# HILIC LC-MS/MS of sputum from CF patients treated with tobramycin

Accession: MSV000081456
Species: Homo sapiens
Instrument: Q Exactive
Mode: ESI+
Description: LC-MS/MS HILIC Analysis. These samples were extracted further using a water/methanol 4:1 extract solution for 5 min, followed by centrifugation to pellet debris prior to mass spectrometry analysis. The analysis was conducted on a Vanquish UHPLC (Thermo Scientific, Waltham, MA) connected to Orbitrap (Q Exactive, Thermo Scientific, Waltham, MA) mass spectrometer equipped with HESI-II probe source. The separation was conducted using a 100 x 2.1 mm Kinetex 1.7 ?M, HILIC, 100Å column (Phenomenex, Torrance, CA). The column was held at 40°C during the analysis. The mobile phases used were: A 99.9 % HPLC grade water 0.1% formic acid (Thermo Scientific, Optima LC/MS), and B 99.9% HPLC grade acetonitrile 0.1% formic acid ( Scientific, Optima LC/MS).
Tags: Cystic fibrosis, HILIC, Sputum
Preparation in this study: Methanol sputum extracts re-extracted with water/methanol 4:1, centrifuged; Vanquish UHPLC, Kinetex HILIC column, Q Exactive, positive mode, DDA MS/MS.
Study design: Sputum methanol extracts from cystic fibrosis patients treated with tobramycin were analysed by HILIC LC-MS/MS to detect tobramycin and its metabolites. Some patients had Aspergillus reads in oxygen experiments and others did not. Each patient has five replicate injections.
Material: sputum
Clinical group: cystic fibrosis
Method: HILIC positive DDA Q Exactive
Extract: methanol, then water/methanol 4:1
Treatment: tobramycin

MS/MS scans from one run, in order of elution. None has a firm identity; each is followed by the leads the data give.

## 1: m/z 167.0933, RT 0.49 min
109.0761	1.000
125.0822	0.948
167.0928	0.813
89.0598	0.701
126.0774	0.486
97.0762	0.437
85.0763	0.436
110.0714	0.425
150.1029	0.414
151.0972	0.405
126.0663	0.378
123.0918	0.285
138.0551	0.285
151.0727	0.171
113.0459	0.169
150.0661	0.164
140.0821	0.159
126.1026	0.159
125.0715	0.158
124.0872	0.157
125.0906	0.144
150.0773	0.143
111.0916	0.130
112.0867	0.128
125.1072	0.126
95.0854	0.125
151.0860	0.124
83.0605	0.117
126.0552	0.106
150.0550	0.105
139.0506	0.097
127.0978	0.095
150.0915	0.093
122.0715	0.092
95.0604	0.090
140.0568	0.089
Best ion formula, uncertain: C7H11N4O+. This scan alone may not settle the call. (p = 0.77).
Assigned peaks: m/z 167.0928 C7H11N4O+ precursor; m/z 150.0661 C7H8N3O+ loss of NH3; m/z 140.0821 C6H10N3O+ loss of HCN; m/z 126.0663 C5H8N3O+ loss of C2H3N; m/z 125.0822 C5H9N4+ loss of C2H2O; m/z 125.0715 C6H9N2O+ loss of CH2N2; m/z 124.0872 C6H10N3+ loss of HNCO; m/z 122.0715 C6H8N3+ loss of CH3NO; m/z 112.0867 C5H10N3+ loss of C2HNO; m/z 111.0916 C6H11N2+ loss of CN2O; m/z 110.0714 C5H8N3+ loss of C2H3NO; m/z 109.0761 C6H9N2+ loss of CH2N2O; m/z 97.0762 C5H9N2+ loss of C2H2N2O; m/z 95.0604 C5H7N2+ loss of C2H4N2O; m/z 85.0763 C4H9N2+ loss of C3H2N2O; m/z 83.0605 C4H7N2+ loss of C3H4N2O

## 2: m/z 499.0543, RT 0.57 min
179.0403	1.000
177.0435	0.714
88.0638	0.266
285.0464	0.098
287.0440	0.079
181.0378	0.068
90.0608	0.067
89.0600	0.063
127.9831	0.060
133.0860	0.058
Fragments with one fitting formula: 133.0860 C6H13O3+, 89.0600 C4H9O2+.

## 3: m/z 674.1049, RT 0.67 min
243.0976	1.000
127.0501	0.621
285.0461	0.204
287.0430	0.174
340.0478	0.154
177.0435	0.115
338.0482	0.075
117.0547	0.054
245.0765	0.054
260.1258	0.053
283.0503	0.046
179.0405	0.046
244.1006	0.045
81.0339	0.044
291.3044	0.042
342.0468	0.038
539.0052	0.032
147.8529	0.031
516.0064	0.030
Fragments with one fitting formula: 127.0501 C5H7N2O2+, 117.0547 C5H9O3+.

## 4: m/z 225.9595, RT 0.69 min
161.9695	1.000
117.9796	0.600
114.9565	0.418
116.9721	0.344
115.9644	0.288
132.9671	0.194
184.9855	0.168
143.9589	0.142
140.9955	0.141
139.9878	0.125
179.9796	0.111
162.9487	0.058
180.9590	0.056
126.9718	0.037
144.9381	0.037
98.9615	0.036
Reads as inorganic or metal-containing ion. (p = 0.80)

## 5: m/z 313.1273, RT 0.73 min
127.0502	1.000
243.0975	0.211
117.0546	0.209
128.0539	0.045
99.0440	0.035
Fragments with one fitting formula: 127.0502 C5H7N2O2+, 117.0546 C5H9O3+.

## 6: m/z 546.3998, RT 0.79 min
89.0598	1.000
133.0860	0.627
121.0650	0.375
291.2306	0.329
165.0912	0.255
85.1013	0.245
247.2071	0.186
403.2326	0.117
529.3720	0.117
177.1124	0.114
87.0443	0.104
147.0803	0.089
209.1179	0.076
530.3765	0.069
[M+NH4]+ of C29H52O8; a weak lead is CCCCCCCCCc1ccc(OCCOCCOCCOCCOCCOCCOCCO)cc1 or something close to it. Class: Benzene and substituted derivatives. (p = 0.52).
Structure candidates for C29H52O8 [M+NH4]+, most likely first: CCCCCCCCCc1ccc(OCCOCCOCCOCCOCCOCCOCCO)cc1: 0.22; CCCCCCC(C)(C)c1ccc(OCCOCCOCCOCCOCCOCCOCCO)cc1: 0.18; other: 0.60
Assigned peaks: m/z 529.3720 C29H53O8+ loss of NH3; m/z 403.2326 C20H35O8+; m/z 209.1179 C12H17O3+; m/z 165.0912 C10H13O2+; m/z 147.0803 C10H11O+; m/z 121.0650 C8H9O+; m/z 87.0443 C4H7O2+; m/z 85.1013 C6H13+

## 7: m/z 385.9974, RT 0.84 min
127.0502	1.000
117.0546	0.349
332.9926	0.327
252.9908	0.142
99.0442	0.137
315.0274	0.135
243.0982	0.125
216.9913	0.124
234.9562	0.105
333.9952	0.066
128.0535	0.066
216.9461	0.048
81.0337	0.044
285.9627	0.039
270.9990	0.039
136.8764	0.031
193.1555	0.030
Fragments with one fitting formula: 127.0502 C5H7N2O2+, 117.0546 C5H9O3+, 99.0442 C5H7O2+.

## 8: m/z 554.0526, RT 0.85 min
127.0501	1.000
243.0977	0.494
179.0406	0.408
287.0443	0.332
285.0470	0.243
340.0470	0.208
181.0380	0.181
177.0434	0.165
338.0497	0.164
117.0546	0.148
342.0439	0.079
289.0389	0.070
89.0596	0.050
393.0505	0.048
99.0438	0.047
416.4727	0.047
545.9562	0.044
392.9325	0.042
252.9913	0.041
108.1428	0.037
Fragments with one fitting formula: 127.0501 C5H7N2O2+, 117.0546 C5H9O3+, 89.0596 C4H9O2+.
